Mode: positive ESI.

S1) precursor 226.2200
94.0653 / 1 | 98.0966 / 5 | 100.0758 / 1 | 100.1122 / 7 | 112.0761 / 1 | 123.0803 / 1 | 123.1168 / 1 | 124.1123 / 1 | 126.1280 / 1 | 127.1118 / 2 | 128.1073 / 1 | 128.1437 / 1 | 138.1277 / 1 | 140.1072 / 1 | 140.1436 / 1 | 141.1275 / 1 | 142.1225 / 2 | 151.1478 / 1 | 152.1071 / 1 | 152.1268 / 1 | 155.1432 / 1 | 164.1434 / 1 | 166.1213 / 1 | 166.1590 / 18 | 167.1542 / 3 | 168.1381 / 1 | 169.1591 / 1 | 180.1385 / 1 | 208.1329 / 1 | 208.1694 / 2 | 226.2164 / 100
No confident formula. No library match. Observed at 5243 s.

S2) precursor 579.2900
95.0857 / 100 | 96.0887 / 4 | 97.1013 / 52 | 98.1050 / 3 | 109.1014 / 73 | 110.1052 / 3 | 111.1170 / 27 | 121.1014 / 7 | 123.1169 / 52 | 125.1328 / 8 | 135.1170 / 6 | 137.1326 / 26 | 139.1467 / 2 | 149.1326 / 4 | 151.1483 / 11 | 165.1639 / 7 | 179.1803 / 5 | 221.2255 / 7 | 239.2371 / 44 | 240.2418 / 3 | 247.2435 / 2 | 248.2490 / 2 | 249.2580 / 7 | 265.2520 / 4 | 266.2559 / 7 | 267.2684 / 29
Small ions: 165.1639 C12H21+, 151.1483 C11H19+, 137.1326 C10H17+, 135.1170 C10H15+, 125.1328 C9H17+, 123.1169 C9H15+, 121.1014 C9H13+, 111.1170 C8H15+, 109.1014 C8H13+, 97.1013 C7H13+, 95.0857 C7H11+. No confident formula. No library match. Observed at 5223 s.

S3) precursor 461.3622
95.0333 / 3 | 95.0852 / 3 | 99.1162 / 3 | 123.0417 / 4 | 127.0262 / 2 | 149.0233 / 100 C8H5O3+ | 158.0257 / 3 | 179.0273 / 3 | 181.0836 / 4 | 195.0989 / 4 | 204.1069 / 2 | 244.8216 / 2 | 255.1206 / 10 | 269.1342 / 5 | 292.1962 / 3 | 298.1759 / 3 | 445.4993 / 2 | 461.3631 / 8 C29H49O4+ precursor
Ion C29H49O4+, likely [M+H]+ of C29H48O4; structure open. This scan alone may not settle the call. Confidence 0.91. Observed at 5234 s.
Ranked candidates for C29H48O4 [M+H]+: 1-O-decyl 2-O-undecyl benzene-1,2-dicarboxylate, CCCCCCCCCCCOC(=O)c1ccccc1C(=O)OCCCCCCCCCC, p=0.21; 2-henicosoxycarbonylbenzoic acid, CCCCCCCCCCCCCCCCCCCCCOC(=O)c1ccccc1C(=O)O, p=0.10; none of these, p=0.69

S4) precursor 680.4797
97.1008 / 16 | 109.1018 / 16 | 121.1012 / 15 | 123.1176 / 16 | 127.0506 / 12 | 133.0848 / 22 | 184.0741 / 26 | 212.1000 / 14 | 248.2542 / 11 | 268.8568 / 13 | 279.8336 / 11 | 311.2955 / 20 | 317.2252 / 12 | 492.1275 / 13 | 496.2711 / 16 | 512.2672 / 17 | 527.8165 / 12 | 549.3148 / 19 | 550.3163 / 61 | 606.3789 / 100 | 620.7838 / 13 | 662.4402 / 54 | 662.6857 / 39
Small ions: 123.1176 C9H15+, 121.1012 C9H13+, 109.1018 C8H13+, 97.1008 C7H13+. No confident formula. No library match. Observed at 5289 s.

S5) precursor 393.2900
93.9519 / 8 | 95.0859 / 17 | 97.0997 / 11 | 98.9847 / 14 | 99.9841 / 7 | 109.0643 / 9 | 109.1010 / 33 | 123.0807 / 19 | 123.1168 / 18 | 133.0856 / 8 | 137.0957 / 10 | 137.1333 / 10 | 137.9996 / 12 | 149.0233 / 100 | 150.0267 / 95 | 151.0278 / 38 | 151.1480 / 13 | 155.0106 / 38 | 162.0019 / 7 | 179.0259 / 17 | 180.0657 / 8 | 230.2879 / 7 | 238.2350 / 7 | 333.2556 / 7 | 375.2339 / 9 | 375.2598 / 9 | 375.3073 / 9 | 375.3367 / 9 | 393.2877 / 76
Small ions: 151.1480 C11H19+, 137.1333 C10H17+, 123.1168 C9H15+, 109.1010 C8H13+, 95.0859 C7H11+. No confident formula. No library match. Observed at 5190 s.

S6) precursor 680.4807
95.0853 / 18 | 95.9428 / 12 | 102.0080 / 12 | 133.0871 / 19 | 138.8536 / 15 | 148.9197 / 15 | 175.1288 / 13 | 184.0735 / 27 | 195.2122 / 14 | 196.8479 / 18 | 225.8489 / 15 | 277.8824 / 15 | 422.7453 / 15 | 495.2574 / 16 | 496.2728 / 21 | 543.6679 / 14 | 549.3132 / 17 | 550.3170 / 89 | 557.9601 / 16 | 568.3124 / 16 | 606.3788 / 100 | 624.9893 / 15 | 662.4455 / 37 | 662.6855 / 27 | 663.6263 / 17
Small ions: 95.0853 C7H11+. Candidate ion formulas, none certain: C42H67NO4P+ (50% of fragment height). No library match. Observed at 5226 s.

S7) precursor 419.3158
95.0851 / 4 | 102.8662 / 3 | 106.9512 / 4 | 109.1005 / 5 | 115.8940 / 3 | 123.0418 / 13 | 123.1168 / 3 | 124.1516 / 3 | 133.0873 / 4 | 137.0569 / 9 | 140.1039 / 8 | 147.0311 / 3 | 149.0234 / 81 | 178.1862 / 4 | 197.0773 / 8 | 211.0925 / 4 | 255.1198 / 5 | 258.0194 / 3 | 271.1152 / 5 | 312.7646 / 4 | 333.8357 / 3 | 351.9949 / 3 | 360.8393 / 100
Ion C26H43O4+, likely [M+H]+ of C26H42O4; structure open. Observed at 5236 s.

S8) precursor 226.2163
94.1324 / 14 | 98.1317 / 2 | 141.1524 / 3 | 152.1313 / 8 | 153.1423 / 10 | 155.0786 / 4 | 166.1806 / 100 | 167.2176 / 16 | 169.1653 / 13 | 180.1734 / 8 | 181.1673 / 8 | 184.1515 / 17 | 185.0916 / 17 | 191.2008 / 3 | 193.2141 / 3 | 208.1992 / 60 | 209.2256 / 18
The ion is C14H28NO+. This scan alone may not settle the call. Some main peaks are unassigned, so the spectrum may be mixed. Observed at 5179 s.

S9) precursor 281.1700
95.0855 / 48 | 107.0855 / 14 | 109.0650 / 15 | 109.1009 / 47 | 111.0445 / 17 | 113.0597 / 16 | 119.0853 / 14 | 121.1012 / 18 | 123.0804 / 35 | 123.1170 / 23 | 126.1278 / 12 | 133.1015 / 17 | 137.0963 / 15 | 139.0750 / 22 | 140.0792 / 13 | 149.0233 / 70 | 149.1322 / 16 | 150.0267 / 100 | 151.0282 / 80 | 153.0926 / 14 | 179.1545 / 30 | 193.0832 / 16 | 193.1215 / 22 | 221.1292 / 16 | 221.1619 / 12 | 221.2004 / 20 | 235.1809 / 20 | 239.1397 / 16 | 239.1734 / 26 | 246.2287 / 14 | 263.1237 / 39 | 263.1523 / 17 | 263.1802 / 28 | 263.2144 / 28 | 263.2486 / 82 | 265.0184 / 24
Small ions: 133.1015 C10H13+, 126.1278 C8H16N+, 123.1170 C9H15+, 121.1012 C9H13+, 107.0855 C8H11+, 95.0855 C7H11+. No confident formula. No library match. Observed at 5229 s.

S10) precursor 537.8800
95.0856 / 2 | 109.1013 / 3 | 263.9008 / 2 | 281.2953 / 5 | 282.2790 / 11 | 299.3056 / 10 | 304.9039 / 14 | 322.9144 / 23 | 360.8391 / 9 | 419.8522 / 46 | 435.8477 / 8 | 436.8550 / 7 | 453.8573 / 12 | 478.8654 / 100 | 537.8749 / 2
Likely inorganic or metal-containing ion. Confidence 0.80. Observed at 5244 s.

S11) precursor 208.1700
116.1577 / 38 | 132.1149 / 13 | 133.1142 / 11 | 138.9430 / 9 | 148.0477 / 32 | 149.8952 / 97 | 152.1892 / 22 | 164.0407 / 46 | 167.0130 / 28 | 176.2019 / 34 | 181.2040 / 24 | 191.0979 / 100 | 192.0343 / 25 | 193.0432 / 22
The ion is C13H22NO+. This scan alone may not settle the call. Some main peaks are unassigned, so the spectrum may be mixed. Observed at 5228 s.

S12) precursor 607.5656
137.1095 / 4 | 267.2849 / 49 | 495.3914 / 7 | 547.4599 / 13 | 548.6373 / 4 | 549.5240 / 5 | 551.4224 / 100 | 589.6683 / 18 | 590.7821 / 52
The ion is C39H75O4+. This scan alone may not settle the call. Observed at 5274 s.

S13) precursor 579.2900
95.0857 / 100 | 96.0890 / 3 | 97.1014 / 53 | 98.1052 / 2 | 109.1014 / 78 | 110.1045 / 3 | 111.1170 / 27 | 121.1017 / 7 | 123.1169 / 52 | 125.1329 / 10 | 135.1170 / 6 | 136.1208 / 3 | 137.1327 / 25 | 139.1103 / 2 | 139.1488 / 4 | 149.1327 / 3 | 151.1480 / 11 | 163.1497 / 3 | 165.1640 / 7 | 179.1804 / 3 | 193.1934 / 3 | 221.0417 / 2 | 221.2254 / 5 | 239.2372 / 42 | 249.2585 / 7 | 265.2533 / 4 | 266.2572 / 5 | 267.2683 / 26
Small ions: 165.1640 C12H21+, 151.1480 C11H19+, 137.1327 C10H17+, 135.1170 C10H15+, 125.1329 C9H17+, 123.1169 C9H15+, 121.1017 C9H13+, 111.1170 C8H15+, 109.1014 C8H13+, 97.1014 C7H13+, 95.0857 C7H11+. No confident formula. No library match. Observed at 5284 s.

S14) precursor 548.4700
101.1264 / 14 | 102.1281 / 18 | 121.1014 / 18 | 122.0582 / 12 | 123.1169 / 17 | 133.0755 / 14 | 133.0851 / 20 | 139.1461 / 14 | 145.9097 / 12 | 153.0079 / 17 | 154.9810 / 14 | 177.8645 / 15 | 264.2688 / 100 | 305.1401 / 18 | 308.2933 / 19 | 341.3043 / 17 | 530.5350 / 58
Small ions: 123.1169 C9H15+, 121.1014 C9H13+, 102.1281 C6H16N+. No confident formula. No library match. Observed at 5270 s.

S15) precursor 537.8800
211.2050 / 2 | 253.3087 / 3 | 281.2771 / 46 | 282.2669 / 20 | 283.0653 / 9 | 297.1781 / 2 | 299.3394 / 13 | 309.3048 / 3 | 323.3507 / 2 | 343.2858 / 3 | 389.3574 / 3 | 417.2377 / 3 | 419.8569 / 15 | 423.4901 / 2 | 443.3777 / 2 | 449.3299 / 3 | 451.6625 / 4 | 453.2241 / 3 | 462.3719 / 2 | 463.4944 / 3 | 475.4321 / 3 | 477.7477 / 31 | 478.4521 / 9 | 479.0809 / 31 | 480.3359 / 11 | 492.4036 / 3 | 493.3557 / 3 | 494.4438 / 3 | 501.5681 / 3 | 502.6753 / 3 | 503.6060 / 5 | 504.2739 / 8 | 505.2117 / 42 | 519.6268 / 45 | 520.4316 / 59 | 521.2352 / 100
Likely inorganic or metal-containing ion. This scan alone may not settle the call. Confidence 0.78. Observed at 5181 s.

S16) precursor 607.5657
95.0857 / 36 C7H11+ | 97.1013 / 18 C7H13+ | 109.1013 / 26 C8H13+ | 111.1170 / 12 C8H15+ | 123.1169 / 17 C9H15+ | 125.1329 / 2 C9H17+ | 137.1325 / 8 C10H17+ | 151.1480 / 3 C11H19+ | 165.1640 / 2 C12H21+ | 179.1791 / 1 | 193.1948 / 1 | 207.2103 / 1 | 249.2575 / 4 C18H33+ | 267.2684 / 17 C18H35O+ | 439.2034 / 3 | 495.2664 / 13 | 551.3285 / 3 | 607.5648 / 100 C39H75O4+ precursor
The ion is C39H75O4+. Confidence 1.00. Observed at 5212 s.

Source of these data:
Species: Mus musculus; MERS coronavirus
MS platform: LTQ Orbitrap Velos
Sample metadata: treatment: icMERS-CoV MA1 infection, 5x10^4 pfu; strain: C57BL/6J-hDPP4; method: lipidomics LC-MS/MS positive mode, LTQ Orbitrap Velos, HSS T3; time: day 2; material: lung; dose: 5x10^4 pfu
Data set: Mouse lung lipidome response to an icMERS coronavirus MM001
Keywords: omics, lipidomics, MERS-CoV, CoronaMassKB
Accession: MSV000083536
